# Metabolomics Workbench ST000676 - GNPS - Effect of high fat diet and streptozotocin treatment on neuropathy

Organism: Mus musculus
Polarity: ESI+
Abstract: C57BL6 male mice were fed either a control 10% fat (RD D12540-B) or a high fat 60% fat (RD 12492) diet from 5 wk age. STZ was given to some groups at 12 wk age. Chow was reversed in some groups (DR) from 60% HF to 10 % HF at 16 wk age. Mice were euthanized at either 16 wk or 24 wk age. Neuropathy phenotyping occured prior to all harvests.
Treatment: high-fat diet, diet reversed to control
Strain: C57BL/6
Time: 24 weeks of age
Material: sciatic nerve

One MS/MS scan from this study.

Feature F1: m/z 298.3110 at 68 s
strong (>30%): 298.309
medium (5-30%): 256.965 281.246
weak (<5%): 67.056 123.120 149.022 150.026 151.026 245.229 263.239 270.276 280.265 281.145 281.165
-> Tentative composition C19H40NO+. A better scan would help confirm this.
